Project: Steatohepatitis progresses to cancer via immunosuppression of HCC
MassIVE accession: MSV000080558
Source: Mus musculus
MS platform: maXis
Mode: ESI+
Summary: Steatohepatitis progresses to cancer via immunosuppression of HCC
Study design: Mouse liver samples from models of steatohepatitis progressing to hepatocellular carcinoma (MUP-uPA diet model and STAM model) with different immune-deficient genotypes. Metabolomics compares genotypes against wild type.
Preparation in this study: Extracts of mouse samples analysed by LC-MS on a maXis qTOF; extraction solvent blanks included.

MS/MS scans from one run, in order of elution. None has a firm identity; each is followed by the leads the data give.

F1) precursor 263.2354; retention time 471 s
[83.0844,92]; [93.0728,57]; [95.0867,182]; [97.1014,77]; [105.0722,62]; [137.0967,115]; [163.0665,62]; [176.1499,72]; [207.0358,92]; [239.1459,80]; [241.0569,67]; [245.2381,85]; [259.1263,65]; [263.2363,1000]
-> Composition C18H31O+; not identified further.

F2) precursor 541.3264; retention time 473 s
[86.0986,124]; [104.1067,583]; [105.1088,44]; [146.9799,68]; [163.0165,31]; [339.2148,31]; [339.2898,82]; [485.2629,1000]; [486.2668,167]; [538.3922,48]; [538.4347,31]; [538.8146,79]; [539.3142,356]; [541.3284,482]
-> Losses from the precursor: C4H8 to 485.2629. Fragments with one fitting formula: 104.1067 C5H14NO+. Often a marker: 104.1067 (choline); isomers are possible.

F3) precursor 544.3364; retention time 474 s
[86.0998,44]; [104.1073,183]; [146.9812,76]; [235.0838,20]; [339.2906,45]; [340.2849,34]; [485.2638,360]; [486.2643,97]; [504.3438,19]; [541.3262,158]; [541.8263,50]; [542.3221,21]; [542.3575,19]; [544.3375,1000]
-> Likely formula C26H52NO7P ([M+Na]+, ion C26H52NNaO7P+). Likely class: Glycerophospholipids.
Fragment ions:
m/z 104.1073 C5H14NO+
m/z 146.9812 C2H5NaO4P+
m/z 339.2906 C24H37N+•
m/z 485.2638 C23H43NaO7P+
m/z 504.3438 C26H51NO6P+
m/z 544.3375 C26H52NNaO7P+ precursor

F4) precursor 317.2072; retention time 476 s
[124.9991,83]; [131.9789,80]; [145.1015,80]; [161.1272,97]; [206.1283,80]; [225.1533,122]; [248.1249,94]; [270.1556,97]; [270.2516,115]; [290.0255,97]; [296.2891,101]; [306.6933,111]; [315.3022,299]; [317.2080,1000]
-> Composition C18H30NaO3+; not identified further. Another ion of the same compound would help confirm this.

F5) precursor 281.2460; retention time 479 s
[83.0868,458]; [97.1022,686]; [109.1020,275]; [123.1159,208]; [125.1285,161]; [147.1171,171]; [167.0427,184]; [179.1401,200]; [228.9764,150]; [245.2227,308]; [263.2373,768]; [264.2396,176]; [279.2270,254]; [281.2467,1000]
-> Composition C18H33O2+; not identified further. A better scan would help confirm this.

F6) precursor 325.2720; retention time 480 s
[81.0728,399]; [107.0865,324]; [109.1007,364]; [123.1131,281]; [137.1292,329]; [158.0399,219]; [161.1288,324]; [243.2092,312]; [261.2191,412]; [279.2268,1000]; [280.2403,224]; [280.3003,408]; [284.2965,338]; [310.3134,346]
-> Tentative composition C20H37O3+. Much of the strong signal is not assigned to this ion.

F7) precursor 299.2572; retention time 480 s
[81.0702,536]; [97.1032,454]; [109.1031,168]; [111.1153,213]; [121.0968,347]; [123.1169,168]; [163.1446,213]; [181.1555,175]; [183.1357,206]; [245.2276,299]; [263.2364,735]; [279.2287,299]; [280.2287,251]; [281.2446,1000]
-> Composition C18H35O3+; not identified further.

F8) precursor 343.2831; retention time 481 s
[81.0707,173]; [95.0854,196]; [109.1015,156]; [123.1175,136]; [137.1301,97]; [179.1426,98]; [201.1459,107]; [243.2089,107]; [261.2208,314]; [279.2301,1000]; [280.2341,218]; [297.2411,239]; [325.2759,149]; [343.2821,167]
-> Likely formula C20H38O4 ([M+H]+, ion C20H39O4+). Likely class: Fatty Acyls.
Fragment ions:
m/z 95.0854 C7H11+
m/z 109.1015 C8H13+
m/z 179.1426 C12H19O+
m/z 243.2089 C18H27+
m/z 261.2208 C18H29O+
m/z 279.2301 C18H31O2+
m/z 297.2411 C18H33O3+
m/z 343.2821 C20H39O4+ precursor

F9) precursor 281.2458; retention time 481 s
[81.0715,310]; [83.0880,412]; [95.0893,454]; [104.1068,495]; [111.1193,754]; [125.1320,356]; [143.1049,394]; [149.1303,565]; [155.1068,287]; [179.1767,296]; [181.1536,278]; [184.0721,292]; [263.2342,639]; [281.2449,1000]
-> Losses from the precursor: H2O to 263.2342. Fragments with one fitting formula: 155.1068 C9H15O2+, 125.1320 C9H17+.

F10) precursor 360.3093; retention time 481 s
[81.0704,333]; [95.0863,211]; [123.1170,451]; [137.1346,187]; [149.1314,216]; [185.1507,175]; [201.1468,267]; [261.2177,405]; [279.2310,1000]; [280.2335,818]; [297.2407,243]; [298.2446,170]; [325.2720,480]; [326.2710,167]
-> Tentative composition C20H42NO4+.

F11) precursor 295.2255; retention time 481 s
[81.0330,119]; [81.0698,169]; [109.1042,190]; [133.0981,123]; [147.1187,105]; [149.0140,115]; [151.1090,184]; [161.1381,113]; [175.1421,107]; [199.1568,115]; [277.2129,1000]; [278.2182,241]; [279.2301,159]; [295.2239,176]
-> Composition C18H31O3+; not identified further.

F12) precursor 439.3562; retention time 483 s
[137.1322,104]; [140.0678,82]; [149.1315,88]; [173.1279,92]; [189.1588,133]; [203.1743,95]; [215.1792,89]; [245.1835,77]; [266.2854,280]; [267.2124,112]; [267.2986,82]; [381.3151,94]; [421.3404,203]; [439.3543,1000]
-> Composition C30H47O2+; not identified further.

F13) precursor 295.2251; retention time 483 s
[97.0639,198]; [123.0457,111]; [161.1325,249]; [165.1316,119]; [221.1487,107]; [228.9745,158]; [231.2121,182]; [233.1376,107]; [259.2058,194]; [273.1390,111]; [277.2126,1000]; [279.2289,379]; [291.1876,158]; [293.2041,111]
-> Composition C18H31O3+; not identified further.

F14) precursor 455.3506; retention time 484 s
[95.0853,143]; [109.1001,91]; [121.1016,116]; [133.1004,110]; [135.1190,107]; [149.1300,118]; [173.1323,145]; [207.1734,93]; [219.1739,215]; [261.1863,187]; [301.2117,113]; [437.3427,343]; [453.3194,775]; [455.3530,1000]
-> Fragments with one fitting formula: 173.1323 C13H17+, 133.1004 C10H13+, 109.1001 C8H13+, 95.0853 C7H11+.

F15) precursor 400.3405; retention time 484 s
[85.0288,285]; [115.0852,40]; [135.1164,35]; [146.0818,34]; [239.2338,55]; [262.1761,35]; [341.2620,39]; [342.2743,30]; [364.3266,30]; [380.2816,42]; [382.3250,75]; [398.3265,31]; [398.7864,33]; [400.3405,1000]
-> Composition C23H46NO4+; not identified further.

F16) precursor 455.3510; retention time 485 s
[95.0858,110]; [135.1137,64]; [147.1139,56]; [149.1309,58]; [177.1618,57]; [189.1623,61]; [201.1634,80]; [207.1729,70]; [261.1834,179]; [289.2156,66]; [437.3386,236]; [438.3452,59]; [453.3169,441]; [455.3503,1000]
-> Likely formula C30H46O3 ([M+H]+, ion C30H47O3+). Likely class: Prenol lipids.
Fragment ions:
m/z 95.0858 C7H11+
m/z 149.1309 C11H17+
m/z 177.1618 C13H21+
m/z 189.1623 C14H21+
m/z 201.1634 C15H21+
m/z 207.1729 C14H23O+
m/z 261.1834 C17H25O2+
m/z 289.2156 C19H29O2+
m/z 437.3386 C30H45O2+
m/z 438.3452 C30H46O2+•
m/z 455.3503 C30H47O3+ precursor

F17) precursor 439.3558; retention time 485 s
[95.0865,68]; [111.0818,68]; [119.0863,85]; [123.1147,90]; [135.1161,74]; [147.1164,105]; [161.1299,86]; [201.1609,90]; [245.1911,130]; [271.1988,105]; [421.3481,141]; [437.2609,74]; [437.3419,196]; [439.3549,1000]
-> Composition C30H47O2+; not identified further. A better scan would help confirm this.

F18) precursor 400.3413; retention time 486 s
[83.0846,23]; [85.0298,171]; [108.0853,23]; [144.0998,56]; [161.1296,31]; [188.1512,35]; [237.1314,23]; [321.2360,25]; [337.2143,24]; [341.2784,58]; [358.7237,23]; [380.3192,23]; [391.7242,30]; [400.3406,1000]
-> Tentative composition C23H46NO4+.

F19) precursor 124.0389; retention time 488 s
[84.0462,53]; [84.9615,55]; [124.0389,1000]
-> Tentative composition C6H6NO2+. A better scan would help confirm this.

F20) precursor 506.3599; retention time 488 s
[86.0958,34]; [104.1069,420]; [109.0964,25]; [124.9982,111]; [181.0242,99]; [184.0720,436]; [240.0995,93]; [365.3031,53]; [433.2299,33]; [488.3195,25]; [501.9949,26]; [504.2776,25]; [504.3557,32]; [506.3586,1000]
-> Probably LPC O-18:2, C26H52NO6P, as [M+H]+.
Fragment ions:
m/z 86.0958 C5H12N+
m/z 104.1069 C5H14NO+
m/z 124.9982 C2H6O4P+
m/z 181.0242 C5H10O5P+
m/z 184.0720 C5H15NO4P+
m/z 365.3031 C23H41O3+

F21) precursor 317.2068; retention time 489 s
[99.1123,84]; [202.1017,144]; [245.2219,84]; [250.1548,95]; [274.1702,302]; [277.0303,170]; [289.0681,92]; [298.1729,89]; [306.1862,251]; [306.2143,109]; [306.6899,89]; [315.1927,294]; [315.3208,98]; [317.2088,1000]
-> Composition C18H30NaO3+; not identified further. Another ion of the same compound would help confirm this.

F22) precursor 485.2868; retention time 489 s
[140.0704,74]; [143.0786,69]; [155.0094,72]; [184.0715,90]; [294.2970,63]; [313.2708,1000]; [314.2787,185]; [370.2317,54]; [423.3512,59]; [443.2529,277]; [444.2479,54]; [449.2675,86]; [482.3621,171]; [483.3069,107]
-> Probably LPG 16:0, C22H45O9P, as [M+H]+.
Fragment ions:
m/z 155.0094 C3H8O5P+
m/z 313.2708 C19H37O3+

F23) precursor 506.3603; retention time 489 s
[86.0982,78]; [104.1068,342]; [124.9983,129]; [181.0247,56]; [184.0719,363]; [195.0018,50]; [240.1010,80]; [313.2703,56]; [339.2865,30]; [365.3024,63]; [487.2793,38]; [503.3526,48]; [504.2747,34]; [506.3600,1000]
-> Likely formula C26H52NO6P ([M+H]+, ion C26H53NO6P+). Likely class: Glycerophospholipids.
Fragment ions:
m/z 104.1068 C5H14NO+
m/z 124.9983 C2H6O4P+
m/z 181.0247 C5H10O5P+
m/z 184.0719 C5H15NO4P+
m/z 313.2703 C19H37O3+
m/z 339.2865 C21H39O3+
m/z 365.3024 C23H41O3+
m/z 506.3600 C26H53NO6P+ precursor

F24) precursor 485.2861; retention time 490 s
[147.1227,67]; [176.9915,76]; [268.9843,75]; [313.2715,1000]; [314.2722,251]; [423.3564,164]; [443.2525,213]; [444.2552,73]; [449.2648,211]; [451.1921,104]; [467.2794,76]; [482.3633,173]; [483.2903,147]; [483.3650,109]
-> Probably LPG 16:0, C22H45O9P, as [M+H]+.
Fragment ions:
m/z 313.2715 C19H37O3+
m/z 449.2648 C22H42O7P+

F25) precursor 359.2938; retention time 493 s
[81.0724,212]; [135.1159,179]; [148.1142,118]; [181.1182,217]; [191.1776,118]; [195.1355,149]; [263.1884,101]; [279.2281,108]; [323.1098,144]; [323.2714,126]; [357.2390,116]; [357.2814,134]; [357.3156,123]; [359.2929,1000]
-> Composition C24H39O2+; not identified further. A better scan would help confirm this.

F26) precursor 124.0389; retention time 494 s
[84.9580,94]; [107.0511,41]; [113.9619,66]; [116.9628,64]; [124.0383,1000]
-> Composition C6H6NO2+; not identified further.

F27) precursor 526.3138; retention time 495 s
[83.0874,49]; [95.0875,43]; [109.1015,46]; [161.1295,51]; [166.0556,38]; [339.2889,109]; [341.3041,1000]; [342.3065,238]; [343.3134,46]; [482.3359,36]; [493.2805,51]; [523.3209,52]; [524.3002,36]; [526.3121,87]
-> Tentative composition C24H49NO9P+. Likely class: Glycerophospholipids.
Fragment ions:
m/z 109.1015 C8H13+
m/z 339.2889 C21H39O3+
m/z 341.3041 C21H41O3+
m/z 526.3121 C24H49NO9P+ precursor

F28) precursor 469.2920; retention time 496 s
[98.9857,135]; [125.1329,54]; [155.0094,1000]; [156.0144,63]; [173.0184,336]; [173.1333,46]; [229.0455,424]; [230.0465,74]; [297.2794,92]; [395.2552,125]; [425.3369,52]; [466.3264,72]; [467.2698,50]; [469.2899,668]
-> A weak lead: LPG O-16:1, C22H45O8P, [M+H]+. A better scan would help confirm this.
Fragment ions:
m/z 155.0094 C3H8O5P+
m/z 229.0455 C6H14O7P+
m/z 395.2552 C19H40O6P+
m/z 469.2899 C22H46O8P+ precursor

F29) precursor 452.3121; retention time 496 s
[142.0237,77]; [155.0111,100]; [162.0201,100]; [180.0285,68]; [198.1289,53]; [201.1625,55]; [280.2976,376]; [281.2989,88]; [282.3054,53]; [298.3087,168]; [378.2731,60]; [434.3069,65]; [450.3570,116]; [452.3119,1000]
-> A weak lead: LPE O-17:1, C22H46NO6P, [M+H]+.
